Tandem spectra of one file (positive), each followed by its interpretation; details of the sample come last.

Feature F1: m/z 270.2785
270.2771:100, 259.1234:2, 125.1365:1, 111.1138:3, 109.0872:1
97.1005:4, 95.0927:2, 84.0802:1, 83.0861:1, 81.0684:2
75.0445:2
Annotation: The ion is C17H36NO+. Eluted at 8.1 min.

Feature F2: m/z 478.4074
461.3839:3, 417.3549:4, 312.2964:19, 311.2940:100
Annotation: The ion is C26H56NO6+. Some main peaks are unassigned, so the spectrum may be mixed. Eluted at 8.2 min.

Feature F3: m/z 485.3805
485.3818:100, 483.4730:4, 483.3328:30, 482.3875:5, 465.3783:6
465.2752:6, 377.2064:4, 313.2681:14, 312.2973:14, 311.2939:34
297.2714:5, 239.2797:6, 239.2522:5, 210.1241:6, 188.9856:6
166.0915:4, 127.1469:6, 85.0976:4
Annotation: Ion formula probably C28H53O6+. This scan alone may not settle the call. Eluted at 7.9 min.

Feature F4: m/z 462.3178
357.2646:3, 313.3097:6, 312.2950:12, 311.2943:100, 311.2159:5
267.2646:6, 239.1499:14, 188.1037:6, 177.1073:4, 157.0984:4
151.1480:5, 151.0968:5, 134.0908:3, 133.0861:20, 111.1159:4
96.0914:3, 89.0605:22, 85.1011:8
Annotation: Ion formula probably C27H44NO5+. This scan alone may not settle the call. Confidence 0.78. Eluted at 7.9 min.
Chance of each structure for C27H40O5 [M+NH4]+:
Nummularogenin, CC1CCC2(OC1)OC1CC3C4CCC5CC(O)C(=O)CC5(C)C4CC(=O)C3(C)C1C2C: 7%
CC1CCC2(OC1)OC1CC3C4CCC5CC(O)CCC5(C)C4C(=O)C(=O)C3(C)C1C2C: 6%
Kammogenin, CC1CCC2(OC1)OC1CC3C4CC=C5CC(O)C(O)CC5(C)C4CC(=O)C3(C)C1C2C: 5%
CC1COC2(OC3CC4C5CCC6CC(O)CCC6(C)C5CC(=O)C4(C)C3C2C)C(=O)C1: 3%
not listed: 79%
Peaks:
311.2943: C20H39O2+
239.1499: C13H21NO3+•
151.1480: C11H19+
151.0968: C6H15O4+
85.1011: C6H13+

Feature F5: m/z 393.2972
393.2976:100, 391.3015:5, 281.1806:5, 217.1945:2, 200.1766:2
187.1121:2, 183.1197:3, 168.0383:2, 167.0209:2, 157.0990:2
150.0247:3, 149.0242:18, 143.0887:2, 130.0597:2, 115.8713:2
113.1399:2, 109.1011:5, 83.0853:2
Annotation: Ion formula probably C24H41O4+. This scan alone may not settle the call. Eluted at 8.3 min.

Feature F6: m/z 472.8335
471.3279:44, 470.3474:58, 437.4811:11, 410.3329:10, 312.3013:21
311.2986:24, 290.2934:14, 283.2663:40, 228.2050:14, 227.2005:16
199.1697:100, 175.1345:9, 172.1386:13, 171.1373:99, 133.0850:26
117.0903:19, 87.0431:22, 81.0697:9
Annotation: By mass alone: 87.0431 C4H7O2+, 81.0697 C6H9+. No confident formula. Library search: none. Eluted at 7.9 min.

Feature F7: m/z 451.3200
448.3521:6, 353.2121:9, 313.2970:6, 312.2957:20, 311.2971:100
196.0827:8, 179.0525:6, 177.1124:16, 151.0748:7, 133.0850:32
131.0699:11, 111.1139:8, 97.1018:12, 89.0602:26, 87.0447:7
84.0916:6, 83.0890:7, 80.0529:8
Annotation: By mass alone: 97.1018 C7H13+, 89.0602 C4H9O2+, 87.0447 C4H7O2+. Possible markers: 89.0602 (polyethylene glycol unit). No confident formula. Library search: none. Eluted at 8.0 min.

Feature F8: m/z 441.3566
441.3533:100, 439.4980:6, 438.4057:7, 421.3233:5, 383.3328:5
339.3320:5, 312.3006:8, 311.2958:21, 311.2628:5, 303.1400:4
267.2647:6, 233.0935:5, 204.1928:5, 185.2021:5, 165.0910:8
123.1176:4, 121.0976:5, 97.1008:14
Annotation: By mass alone: 123.1176 C9H15+, 97.1008 C7H13+. Ranked ion formulas (unconfirmed): C26H49O5+ (score 0.22, explains 32%). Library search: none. Eluted at 8.0 min.

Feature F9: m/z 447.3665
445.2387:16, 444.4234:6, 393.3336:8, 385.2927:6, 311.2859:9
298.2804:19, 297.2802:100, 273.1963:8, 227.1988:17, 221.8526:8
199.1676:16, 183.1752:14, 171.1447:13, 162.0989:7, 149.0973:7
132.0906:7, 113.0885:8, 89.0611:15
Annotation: No confident formula. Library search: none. Eluted at 7.9 min.

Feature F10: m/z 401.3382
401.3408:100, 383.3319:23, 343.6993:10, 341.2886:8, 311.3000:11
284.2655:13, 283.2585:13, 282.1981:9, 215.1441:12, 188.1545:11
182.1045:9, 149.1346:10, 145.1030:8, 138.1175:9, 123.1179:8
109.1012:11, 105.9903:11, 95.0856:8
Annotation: The ion is C27H45O2+. This scan alone may not settle the call. Eluted at 8.1 min.

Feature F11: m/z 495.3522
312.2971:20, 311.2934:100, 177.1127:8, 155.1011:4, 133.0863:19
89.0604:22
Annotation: Ion formula probably C24H52N2O6P+. This scan alone may not settle the call. Confidence 0.70. Eluted at 7.9 min.
Peaks:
311.2934: C20H39O2+

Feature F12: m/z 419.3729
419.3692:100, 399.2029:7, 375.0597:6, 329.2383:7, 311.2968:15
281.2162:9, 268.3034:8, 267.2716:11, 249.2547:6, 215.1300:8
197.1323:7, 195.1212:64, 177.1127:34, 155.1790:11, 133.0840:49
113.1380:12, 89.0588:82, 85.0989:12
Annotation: By mass alone: 155.1790 C11H23+, 89.0588 C4H9O2+. Possible markers: 89.0588 (polyethylene glycol unit). No confident formula. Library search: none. Eluted at 8.0 min.

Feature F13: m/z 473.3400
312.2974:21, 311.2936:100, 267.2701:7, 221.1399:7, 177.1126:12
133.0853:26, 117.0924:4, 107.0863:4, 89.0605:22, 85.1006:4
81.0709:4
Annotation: [M+Na]+ of C31H46O2; a weak lead is Phylloquinone, CC(=CCC1=C(C)C(=O)c2ccccc2C1=O)CCCC(C)CCCC(C)CCCC(C)C or something close to it. This scan alone may not settle the call. Confidence 0.52. Eluted at 7.9 min.
Chance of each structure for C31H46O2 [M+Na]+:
Phylloquinone, CC(=CCC1=C(C)C(=O)c2ccccc2C1=O)CCCC(C)CCCC(C)CCCC(C)C: 52%
not listed: 48%
Peaks:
311.2936: C20H39O2+
85.1006: C6H13+

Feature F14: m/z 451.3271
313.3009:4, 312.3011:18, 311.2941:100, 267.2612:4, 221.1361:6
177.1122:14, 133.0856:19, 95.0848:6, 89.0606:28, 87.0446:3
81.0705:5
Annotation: By mass alone: 95.0848 C7H11+, 81.0705 C6H9+. Ranked ion formulas (unconfirmed): C23H47O8+ (score 0.44, explains 65%). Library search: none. Eluted at 7.9 min.

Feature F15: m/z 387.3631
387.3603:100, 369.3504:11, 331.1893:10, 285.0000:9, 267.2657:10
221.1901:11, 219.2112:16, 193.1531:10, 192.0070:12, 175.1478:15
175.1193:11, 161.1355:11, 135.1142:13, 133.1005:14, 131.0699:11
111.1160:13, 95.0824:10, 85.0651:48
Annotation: Ion formula probably C27H47O+. Eluted at 8.3 min.

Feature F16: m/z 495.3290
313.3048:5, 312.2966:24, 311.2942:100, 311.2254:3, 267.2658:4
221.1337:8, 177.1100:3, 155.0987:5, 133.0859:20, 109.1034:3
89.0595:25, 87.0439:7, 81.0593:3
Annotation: By mass alone: 133.0859 C6H13O3+, 89.0595 C4H9O2+, 87.0439 C4H7O2+. Possible markers: 133.0859 (polyethylene glycol unit), 89.0595 (polyethylene glycol unit). No confident formula. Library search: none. Eluted at 7.9 min.

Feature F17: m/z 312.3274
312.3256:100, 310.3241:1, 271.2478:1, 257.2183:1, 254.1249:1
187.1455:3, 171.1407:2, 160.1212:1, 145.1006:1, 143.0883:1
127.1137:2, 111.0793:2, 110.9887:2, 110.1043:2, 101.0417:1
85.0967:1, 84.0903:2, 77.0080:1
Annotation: Ion formula probably C20H42NO+. This scan alone may not settle the call. Eluted at 8.3 min.

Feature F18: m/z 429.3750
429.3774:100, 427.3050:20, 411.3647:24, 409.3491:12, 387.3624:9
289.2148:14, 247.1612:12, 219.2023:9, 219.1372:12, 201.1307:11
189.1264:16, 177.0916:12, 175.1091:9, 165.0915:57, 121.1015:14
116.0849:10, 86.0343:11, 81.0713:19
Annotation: Losses from the precursor: H2O to 411.3647, C2H2O to 387.3624. By mass alone: 165.0915 C10H13O2+, 121.1015 C9H13+. No confident formula. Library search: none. Eluted at 8.3 min.

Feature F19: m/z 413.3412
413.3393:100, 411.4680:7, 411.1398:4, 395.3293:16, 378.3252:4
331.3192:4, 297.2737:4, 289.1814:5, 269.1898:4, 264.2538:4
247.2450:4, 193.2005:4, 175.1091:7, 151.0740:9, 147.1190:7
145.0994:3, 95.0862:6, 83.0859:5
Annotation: The ion is C28H45O2+. Eluted at 8.1 min.

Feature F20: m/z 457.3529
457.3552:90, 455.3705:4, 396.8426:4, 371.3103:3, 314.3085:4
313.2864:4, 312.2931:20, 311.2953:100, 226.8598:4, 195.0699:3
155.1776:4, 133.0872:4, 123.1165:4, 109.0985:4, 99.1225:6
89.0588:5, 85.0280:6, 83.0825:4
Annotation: Losses from the precursor: C6H10O4 to 311.2953. By mass alone: 85.0280 C4H5O2+. No confident formula. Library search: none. Eluted at 8.1 min.

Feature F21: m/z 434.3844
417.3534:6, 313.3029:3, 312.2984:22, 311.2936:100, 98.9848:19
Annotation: The ion is C24H52NO5+. Some main peaks are unassigned, so the spectrum may be mixed. Eluted at 8.2 min.

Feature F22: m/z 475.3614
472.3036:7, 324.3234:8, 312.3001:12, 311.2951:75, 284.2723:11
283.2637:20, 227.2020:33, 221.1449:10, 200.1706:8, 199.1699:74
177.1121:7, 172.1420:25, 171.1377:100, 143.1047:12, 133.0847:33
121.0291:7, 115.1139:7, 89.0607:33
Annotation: Ion formula probably C26H51O7+. This scan alone may not settle the call. Confidence 0.80. Eluted at 7.9 min.
Chance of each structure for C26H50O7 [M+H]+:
2-[2-[2-(2-octadecanoyloxyethoxy)ethoxy]ethoxy]acetic acid, CCCCCCCCCCCCCCCCCC(=O)OCCOCCOCCOCC(=O)O: 10%
not listed: 90%
Peaks:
311.2951: C20H39O2+
283.2637: C18H35O2+
199.1699: C12H23O2+
171.1377: C10H19O2+
121.0291: C7H5O2+

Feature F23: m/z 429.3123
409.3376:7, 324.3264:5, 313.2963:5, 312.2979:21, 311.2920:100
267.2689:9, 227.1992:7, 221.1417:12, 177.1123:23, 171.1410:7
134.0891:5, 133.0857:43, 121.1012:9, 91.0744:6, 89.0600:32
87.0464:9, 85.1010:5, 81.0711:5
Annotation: Ion formula probably C26H41N2O3+. This scan alone may not settle the call. Eluted at 7.9 min.

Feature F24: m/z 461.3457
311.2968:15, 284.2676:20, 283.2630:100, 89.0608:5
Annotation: Ion formula probably C25H49O7+. This scan alone may not settle the call. Confidence 0.71. Eluted at 8.0 min.
Chance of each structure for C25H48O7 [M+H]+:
CCCCCCCCCCCCCCCC(=O)OCCOCCOCCOCC(=O)OC: 9%
CCCCCCCCCCCCCCCC(=O)OCCOCCOCCOCCC(=O)O: 7%
not listed: 84%
Peaks:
283.2630: C18H35O2+

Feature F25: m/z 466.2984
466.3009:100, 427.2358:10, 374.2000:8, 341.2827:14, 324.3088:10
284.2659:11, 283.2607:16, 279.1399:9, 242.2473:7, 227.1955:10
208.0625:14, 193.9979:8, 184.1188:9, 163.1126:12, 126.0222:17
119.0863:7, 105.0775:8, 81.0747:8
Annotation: Likely Taurolithocholic acid, CC(CCC(=O)NCCS(=O)(=O)O)C1CCC2C3CCC4CC(O)CCC4(C)C3CCC12C or a close isomer (C26H45NO5S, [M+H-H2O]+). Eluted at 8.1 min.

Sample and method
Organism: Homo sapiens
Mass spectrometer: maXis impact HD
Sample: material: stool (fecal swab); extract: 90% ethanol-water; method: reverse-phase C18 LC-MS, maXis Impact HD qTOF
Study: American Gut Phase 1 - Metabolomics
